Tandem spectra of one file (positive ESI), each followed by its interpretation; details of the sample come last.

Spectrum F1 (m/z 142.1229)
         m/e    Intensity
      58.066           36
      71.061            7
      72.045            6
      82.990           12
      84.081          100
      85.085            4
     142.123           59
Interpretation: Ion C8H16NO+, likely [M+H]+ of C8H15NO; structure open. Estimated probability 0.72. Eluted at 93 s.
Fragment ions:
  m/z 58.066 C3H8N+ (loss of C5H8O)
  m/z 72.045 C3H6NO+ (loss of C5H10)
  m/z 84.081 C5H10N+ (loss of C3H6O)
  m/z 142.123 C8H16NO+ (precursor)

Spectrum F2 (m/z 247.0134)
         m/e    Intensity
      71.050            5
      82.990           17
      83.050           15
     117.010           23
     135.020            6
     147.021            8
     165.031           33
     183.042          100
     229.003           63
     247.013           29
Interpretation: Ion C5H13O7P2+, likely [M+H]+ of C5H12O7P2; structure open. Estimated probability 0.90. Eluted at 93 s.
Fragment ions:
  m/z 71.050 C4H7O+
  m/z 82.990 H4O3P+
  m/z 83.050 C5H7O+
  m/z 135.020 C4H8O3P+
  m/z 147.021 C5H8O3P+ (loss of H5O4P)
  m/z 165.031 C5H10O4P+ (loss of H3O3P)
  m/z 229.003 C5H11O6P2+ (loss of H2O)
  m/z 247.013 C5H13O7P2+ (precursor)

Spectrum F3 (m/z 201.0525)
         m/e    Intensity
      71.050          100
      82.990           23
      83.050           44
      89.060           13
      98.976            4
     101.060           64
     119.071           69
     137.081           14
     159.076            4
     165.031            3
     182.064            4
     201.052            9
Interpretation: Likely OCC(CO)(CO)COP(O)O (C5H13O6P, [M+H]+). Estimated probability 0.72. Eluted at 93 s.
Fragment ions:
  m/z 71.050 C4H7O+
  m/z 82.990 H4O3P+
  m/z 83.050 C5H7O+
  m/z 89.060 C4H9O2+
  m/z 101.060 C5H9O2+ (loss of H5O4P)
  m/z 119.071 C5H11O3+ from *CC(CO)(CO)CO
  m/z 201.052 C5H14O6P+ (precursor)
Ranked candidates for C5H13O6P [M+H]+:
  OCC(CO)(CO)COP(O)O 0.72
  something else 0.28

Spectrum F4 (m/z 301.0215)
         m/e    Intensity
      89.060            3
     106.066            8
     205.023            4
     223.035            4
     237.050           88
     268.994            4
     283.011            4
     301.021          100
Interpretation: Ion C6H16NaO8P2+, likely [M+Na]+ of C6H16O8P2; structure open. Eluted at 93 s.

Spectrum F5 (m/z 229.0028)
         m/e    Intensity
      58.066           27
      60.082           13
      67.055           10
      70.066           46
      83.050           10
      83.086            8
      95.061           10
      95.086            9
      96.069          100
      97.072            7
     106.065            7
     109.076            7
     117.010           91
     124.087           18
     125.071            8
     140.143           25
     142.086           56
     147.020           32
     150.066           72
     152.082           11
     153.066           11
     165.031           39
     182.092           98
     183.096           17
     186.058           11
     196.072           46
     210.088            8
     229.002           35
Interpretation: No confident match or formula. Eluted at 94 s.

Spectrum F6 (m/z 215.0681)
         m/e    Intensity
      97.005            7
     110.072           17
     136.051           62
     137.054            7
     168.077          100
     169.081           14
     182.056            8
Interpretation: Ion formula probably C6H16O6P+. This spectrum alone may not be enough to confirm it. Some main peaks are unassigned, so the spectrum may be mixed. Eluted at 94 s.

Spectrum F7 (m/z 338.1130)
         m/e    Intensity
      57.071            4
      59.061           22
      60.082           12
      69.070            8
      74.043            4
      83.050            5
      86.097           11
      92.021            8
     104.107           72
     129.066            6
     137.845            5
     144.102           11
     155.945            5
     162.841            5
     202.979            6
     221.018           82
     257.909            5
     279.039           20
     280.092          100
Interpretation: Ranked ion formulas (unconfirmed): C16H18F2N3OS+ (50% of fragment height). Top candidate: [M+H]+ of C16H17F2N3OS. Under C16H18F2N3OS+: assigned ions: 280.092 C13H15FN3OS+, 221.018 C10H6FN2OS+, 104.107 C5H14NO+, 86.097 C5H12N+, 83.050 C5H7O+, 69.070 C5H9+, 60.082 C3H10N+, 59.061 C2H7N2+. Eluted at 94 s.

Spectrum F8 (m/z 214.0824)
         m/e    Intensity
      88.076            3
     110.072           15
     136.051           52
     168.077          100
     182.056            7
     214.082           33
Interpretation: Likely 3-(1H-imidazol-5-yl)-2-(methoxycarbonylamino)propanoic acid, COC(=O)NC(Cc1cnc[nH]1)C(=O)O (C8H11N3O4, [M+H]+). Likely class: Carboxylic acids and derivatives. Estimated probability 0.75. Eluted at 96 s.
Fragment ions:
  m/z 110.072 C5H8N3+ histidine immonium
  m/z 136.051 C6H6N3O+ (loss of C2H6O3)
  m/z 168.077 C7H10N3O2+ (loss of CH2O2)
  m/z 182.056 C7H8N3O3+ (loss of CH4O)
  m/z 214.082 C8H12N3O4+ (precursor)
Ranked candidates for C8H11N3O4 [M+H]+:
  3-(1H-imidazol-5-yl)-2-(methoxycarbonylamino)propanoic acid, COC(=O)NC(Cc1cnc[nH]1)C(=O)O 0.75
  something else 0.25

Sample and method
Organism: Homo sapiens
Instrument: Q-Exactive MS
Study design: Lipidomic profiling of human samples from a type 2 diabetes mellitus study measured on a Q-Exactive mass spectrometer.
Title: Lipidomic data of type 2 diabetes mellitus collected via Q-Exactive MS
